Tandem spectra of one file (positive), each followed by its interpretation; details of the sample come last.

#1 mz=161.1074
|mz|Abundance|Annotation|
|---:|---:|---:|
|159.089|163||
|147.054|88||
|146.083|767|C9H10N2+•|
|145.076|999|C9H9N2+ loss of CH4|
|144.078|287||
|134.096|181|C9H12N+ loss of HCN|
|132.082|210|C9H10N+ loss of CH3N|
|131.066|161||
|129.045|106||
|128.055|90||
|126.966|86||
|121.089|176|C8H11N+•|
|120.153|88||
|119.070|86||
|118.063|104||
|117.054|176||
|107.048|101||
|104.062|95||
|104.047|101||
|103.053|99||
|102.038|119||
|92.051|123||
Annotation: Best ion formula, uncertain: C10H13N2+. Estimated probability 0.66. RT 602 s.

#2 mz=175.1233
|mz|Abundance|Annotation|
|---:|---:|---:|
|173.105|98||
|162.118|105||
|161.103|123||
|160.101|434||
|160.076|107||
|159.092|999|C10H11N2+ loss of CH4|
|158.095|321||
|147.092|100|C9H11N2+ loss of C2H4|
|146.085|125||
|145.075|270|C9H9N2+ loss of C2H6|
|144.080|314|C10H10N+ loss of CH5N|
|142.082|118||
|142.061|100||
|134.091|209||
|133.072|102||
|132.081|179|C9H10N+ loss of C2H5N|
|130.062|93||
|120.084|163||
|117.057|246|C8H7N+•|
|116.049|114|C8H6N+ loss of C3H9N|
|115.042|118|C8H5N+•|
|92.906|109||
Annotation: C11H15N2+; most likely C11H14N2 as [M+H]+. No structure assigned. Estimated probability 0.74. RT 573 s.

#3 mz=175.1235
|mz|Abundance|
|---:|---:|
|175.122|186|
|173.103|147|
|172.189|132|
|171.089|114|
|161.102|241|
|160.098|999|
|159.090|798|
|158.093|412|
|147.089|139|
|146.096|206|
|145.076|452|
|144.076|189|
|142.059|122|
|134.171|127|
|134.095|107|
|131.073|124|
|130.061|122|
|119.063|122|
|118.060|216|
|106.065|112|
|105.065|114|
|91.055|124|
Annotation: C11H15N2+; most likely C11H14N2 as [M+H]+. No structure assigned. RT 583 s.

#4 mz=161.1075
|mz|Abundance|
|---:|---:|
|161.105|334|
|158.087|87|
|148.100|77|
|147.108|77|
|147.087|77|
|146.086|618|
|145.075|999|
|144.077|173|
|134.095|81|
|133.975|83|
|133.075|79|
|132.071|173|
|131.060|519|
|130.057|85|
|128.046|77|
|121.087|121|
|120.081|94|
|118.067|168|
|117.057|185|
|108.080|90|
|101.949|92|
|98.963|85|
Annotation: C10H13N2+; most likely C10H12N2 as [M+H]+. No structure assigned. RT 580 s.

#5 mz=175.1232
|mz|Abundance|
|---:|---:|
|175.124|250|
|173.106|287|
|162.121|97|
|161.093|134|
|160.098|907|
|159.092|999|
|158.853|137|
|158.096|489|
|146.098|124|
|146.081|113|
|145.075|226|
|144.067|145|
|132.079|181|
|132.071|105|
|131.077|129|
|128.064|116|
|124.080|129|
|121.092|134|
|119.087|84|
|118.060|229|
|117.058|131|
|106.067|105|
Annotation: Best ion formula, uncertain: C11H15N2+. RT 569 s.

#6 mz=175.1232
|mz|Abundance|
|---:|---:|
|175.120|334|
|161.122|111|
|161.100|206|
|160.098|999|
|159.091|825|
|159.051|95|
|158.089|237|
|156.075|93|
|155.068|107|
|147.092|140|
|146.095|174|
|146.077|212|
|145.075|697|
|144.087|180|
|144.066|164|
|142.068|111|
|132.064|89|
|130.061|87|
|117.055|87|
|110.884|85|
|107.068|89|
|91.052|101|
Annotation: Best ion formula, uncertain: C11H15N2+. A better scan would help confirm this. Much of the strong signal is not assigned to this ion. RT 597 s.

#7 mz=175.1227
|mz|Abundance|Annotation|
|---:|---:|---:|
|175.121|318||
|173.117|160||
|171.097|91||
|161.100|149||
|160.100|999|C10H12N2+•|
|159.091|759|C10H11N2+ loss of CH4|
|158.098|260||
|147.091|107|C9H11N2+ loss of C2H4|
|146.084|160|C9H10N2+•|
|145.075|559||
|144.078|278||
|144.061|89||
|143.073|120|C10H9N+•|
|135.101|138||
|134.106|118||
|134.083|89||
|132.080|100|C9H10N+ loss of C2H5N|
|130.059|100||
|122.098|127||
|118.069|127||
|117.057|91||
|116.061|95||
Annotation: C11H15N2+; most likely C11H14N2 as [M+H]+. No structure assigned. Estimated probability 0.77. RT 595 s.

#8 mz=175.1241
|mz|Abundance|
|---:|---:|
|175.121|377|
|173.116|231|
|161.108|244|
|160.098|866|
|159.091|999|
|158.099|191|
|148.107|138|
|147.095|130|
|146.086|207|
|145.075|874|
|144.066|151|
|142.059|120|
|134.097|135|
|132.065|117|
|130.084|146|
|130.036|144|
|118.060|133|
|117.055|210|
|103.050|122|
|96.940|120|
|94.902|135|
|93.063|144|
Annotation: C11H15N2+; most likely C11H14N2 as [M+H]+. No structure assigned. Much of the strong signal is not assigned to this ion. RT 581 s.

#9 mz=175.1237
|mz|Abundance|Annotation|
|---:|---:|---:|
|175.123|312|C11H15N2+ precursor|
|161.099|85||
|160.100|822|C10H12N2+•|
|159.090|999||
|158.097|282|C11H12N+ loss of NH3|
|157.086|87||
|148.111|92||
|145.077|463|C9H9N2+ loss of C2H6|
|144.088|96||
|135.106|132||
|134.097|117|C9H12N+ loss of C2H3N|
|132.081|115|C9H10N+ loss of C2H5N|
|131.074|152||
|131.060|100|C8H7N2+ loss of C3H8|
|130.063|90||
|130.054|105||
|120.078|96||
|116.046|105||
|106.064|96||
|105.071|111||
|92.902|111||
|91.055|96||
Annotation: C11H15N2+; most likely C11H14N2 as [M+H]+. No structure assigned. Estimated probability 0.77. RT 594 s.

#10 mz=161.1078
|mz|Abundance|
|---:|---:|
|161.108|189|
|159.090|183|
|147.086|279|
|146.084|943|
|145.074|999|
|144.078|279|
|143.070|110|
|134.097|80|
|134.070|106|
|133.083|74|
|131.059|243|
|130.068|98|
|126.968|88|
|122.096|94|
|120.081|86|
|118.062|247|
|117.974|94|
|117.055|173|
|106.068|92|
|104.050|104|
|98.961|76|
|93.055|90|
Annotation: Best ion formula, uncertain: C10H13N2+. RT 594 s.

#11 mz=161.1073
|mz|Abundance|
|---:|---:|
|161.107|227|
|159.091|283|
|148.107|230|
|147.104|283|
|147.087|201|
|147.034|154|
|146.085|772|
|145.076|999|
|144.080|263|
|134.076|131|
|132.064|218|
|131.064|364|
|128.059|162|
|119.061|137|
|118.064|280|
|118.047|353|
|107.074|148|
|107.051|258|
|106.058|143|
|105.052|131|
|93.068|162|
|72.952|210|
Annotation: Best ion formula, uncertain: C10H13N2+. RT 595 s.

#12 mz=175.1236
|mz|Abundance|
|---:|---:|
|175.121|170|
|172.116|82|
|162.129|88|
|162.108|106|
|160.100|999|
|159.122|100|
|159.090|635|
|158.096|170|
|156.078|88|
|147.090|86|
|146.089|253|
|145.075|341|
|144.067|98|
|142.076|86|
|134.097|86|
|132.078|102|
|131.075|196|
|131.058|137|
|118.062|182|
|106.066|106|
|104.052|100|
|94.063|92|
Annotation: C11H15N2+; most likely C11H14N2 as [M+H]+. No structure assigned. RT 602 s.

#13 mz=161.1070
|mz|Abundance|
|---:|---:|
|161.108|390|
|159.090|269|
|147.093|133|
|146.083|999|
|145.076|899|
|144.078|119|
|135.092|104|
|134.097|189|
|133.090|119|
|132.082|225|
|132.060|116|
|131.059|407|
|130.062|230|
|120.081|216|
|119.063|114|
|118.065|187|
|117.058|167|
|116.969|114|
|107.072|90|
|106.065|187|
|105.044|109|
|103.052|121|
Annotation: C10H13N2+; most likely C10H12N2 as [M+H]+. No structure assigned. RT 601 s.

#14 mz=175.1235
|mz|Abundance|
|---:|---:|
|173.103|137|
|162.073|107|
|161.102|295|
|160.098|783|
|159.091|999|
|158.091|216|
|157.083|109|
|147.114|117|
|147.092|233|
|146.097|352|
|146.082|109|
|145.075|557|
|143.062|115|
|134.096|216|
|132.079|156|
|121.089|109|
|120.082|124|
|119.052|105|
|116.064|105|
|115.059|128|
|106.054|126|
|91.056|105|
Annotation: C11H15N2+; most likely C11H14N2 as [M+H]+. No structure assigned. RT 604 s.

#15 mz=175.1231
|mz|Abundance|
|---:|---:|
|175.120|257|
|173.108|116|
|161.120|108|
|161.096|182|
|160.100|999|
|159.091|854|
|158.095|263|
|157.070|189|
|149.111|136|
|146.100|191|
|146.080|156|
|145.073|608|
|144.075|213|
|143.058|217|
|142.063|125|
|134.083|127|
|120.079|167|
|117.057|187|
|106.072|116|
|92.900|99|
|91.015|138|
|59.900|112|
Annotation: Best ion formula, uncertain: C11H15N2+. RT 598 s.

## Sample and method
Source given for the study: Bacteria
Acquired on: maXis
Method: maXis LC-MS/MS
Medium: ISP2
Material: bacterial culture
Health: cystic fibrosis
Project: CF sputum bacterial isolates
Keywords: Cystic Fibrosis isolates
Repository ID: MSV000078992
